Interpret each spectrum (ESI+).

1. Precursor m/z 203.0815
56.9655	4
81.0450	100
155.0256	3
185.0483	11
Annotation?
Tentative composition C11H11N2O2+. Elutes at 1.8 min.
Peaks:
m/z 81.0450 C4H5N2+
Chance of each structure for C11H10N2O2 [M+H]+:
1H-imidazol-5-ylmethyl benzoate, O=C(OCc1cnc[nH]1)c1ccccc1, p=16%
none of these, p=84%

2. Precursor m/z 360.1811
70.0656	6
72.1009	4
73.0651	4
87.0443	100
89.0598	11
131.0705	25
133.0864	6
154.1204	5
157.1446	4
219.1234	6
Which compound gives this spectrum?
Ranked ion formulas (unconfirmed): C20H26NO5+, score 0.88. Under C20H26NO5+: main product ions: 219.1234 C10H19O5+, 131.0705 C6H11O3+, 87.0443 C4H7O2+, 73.0651 C4H9O+, 70.0656 C4H8N+. Elutes at 1.9 min.

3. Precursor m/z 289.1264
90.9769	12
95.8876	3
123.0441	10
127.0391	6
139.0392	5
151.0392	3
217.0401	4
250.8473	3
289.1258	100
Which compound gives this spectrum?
Tentative composition C11H22NaO7+. Another ion of the same compound would help confirm this. Elutes at 1.8 min.
Peaks:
m/z 123.0441 C7H7O2+
m/z 127.0391 C6H7O3+
m/z 139.0392 C7H7O3+
m/z 151.0392 C8H7O3+
m/z 289.1258 precursor

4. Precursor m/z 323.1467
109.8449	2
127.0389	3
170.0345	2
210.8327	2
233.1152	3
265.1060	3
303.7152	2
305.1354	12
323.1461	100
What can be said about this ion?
Tentative composition C15H24NaO6+. Elutes at 1.8 min.
Peaks:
m/z 127.0389 C6H7O3+
m/z 233.1152 C12H18NaO3+ (loss of C3H6O3)
m/z 265.1060 C12H18NaO5+ (loss of C3H6O)
m/z 305.1354 C15H22NaO5+ (loss of H2O)
m/z 323.1461 precursor

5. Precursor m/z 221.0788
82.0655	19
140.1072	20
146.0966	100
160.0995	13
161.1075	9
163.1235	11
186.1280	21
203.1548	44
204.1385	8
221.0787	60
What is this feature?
Tentative composition C10H14NaO4+. Another ion of the same compound would help confirm this. Much of the strong signal is not assigned to this ion. Elutes at 1.6 min.

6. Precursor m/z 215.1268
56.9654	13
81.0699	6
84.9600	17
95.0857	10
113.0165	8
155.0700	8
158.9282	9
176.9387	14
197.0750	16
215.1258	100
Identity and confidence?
Reads as inorganic or metal-containing ion. A better scan would help confirm this. Elutes at 1.7 min.

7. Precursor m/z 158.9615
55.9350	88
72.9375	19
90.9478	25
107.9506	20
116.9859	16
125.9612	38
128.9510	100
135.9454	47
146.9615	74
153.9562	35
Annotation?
Reads as inorganic or metal-containing ion. Elutes at 1.7 min.

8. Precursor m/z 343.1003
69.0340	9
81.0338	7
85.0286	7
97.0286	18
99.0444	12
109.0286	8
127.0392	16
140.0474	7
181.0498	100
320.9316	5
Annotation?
Tentatively COc1cc(C(=O)OCC2OC(O)C(O)C(O)C2O)cc(OC)c1O or a related isomer (C15H20O10, [M+H-H2O]+). Likely class: Tannins. Elutes at 1.8 min.
Peaks:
m/z 69.0340 C4H5O+
m/z 81.0338 C5H5O+
m/z 85.0286 C4H5O2+
m/z 97.0286 C5H5O2+
m/z 99.0444 C5H7O2+
m/z 109.0286 C6H5O2+
m/z 127.0392 C6H7O3+
m/z 181.0498 C9H9O4+
Chance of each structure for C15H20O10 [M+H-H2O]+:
COc1cc(C(=O)OCC2OC(O)C(O)C(O)C2O)cc(OC)c1O, p=56%
Benzoic acid + 1O, 2MeO, O-Hex, COc1cc(C(=O)OC2OC(CO)C(O)C(O)C2O)cc(OC)c1O, p=5%
none of these, p=39%

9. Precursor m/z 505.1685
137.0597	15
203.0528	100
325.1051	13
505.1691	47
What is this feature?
Tentatively Hovetrichoside A, COc1cc(C(CO)C(OC2OC(CO)C(O)C(O)C2O)c2ccc(O)c(OC)c2)ccc1O or a related isomer (C23H30O11, [M+Na]+). Likely class: Stilbenes. Elutes at 1.8 min.
Peaks:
m/z 137.0597 C8H9O2+
m/z 203.0528 C6H12NaO6+
m/z 325.1051 C17H18NaO5+
m/z 505.1691 precursor
Chance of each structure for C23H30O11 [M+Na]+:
Hovetrichoside A, COc1cc(C(CO)C(OC2OC(CO)C(O)C(O)C2O)c2ccc(O)c(OC)c2)ccc1O, p=60%
none of these, p=40%

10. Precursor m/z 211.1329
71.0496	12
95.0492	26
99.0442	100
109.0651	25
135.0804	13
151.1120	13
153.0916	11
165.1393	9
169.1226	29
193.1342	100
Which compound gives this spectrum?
Ion C12H19O3+, likely [M+H]+ of C12H18O3; structure open. Elutes at 1.6 min.
Peaks:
m/z 71.0496 C4H7O+
m/z 95.0492 C6H7O+
m/z 99.0442 C5H7O2+
m/z 109.0651 C7H9O+
m/z 135.0804 C9H11O+ (loss of C3H8O2)
m/z 151.1120 C10H15O+ (loss of C2H4O2)
m/z 153.0916 C9H13O2+ (loss of C3H6O)
m/z 169.1226 C10H17O2+ (loss of C2H2O)

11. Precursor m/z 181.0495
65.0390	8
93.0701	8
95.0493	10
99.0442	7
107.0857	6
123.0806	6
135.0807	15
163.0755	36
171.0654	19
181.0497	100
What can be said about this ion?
Composition C9H9O4+; not identified further. Elutes at 1.9 min.

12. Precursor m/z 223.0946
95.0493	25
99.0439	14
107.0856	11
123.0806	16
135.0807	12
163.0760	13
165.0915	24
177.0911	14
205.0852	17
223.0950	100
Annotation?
Mass differences fit H2O to 205.0852. By mass alone: 123.0806 C8H11O+, 107.0856 C8H11+, 99.0439 C5H7O2+, 95.0493 C6H7O+. Elutes at 1.9 min.

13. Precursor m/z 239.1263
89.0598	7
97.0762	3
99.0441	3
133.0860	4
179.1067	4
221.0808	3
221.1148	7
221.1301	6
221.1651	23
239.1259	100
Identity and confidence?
Tentative composition C11H20NaO4+. Elutes at 1.9 min.

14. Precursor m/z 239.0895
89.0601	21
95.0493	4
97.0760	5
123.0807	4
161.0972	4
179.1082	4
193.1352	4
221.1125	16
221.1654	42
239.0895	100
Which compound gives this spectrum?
Composition C10H16NaO5+; not identified further. A better scan would help confirm this. Elutes at 1.9 min.

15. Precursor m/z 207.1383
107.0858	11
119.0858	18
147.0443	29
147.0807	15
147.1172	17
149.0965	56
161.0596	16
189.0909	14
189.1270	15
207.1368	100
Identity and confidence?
Ion C13H19O2+, likely [M+H]+ of C13H18O2; structure open. Elutes at 1.7 min.
Peaks:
m/z 107.0858 C8H11+
m/z 119.0858 C9H11+ (loss of C4H8O2)
m/z 147.0807 C10H11O+ (loss of C3H8O)
m/z 147.1172 C11H15+ (loss of C2H4O2)
m/z 149.0965 C10H13O+ (loss of C3H6O)
m/z 189.1270 C13H17O+ (loss of H2O)
m/z 207.1368 precursor

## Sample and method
Species: Homo sapiens
Acquired on: Q Exactive
Study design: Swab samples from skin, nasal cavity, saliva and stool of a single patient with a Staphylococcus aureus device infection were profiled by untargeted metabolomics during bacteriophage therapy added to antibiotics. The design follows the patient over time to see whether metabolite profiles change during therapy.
Treatment: bacteriophage therapy with antibiotics
Method: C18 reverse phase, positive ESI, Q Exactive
Extract: methanol-water (4:1)
Time: day 1
Clinical group: Staphylococcus aureus device infection
Material: saliva swab
Title: Bacteriophage
Tags: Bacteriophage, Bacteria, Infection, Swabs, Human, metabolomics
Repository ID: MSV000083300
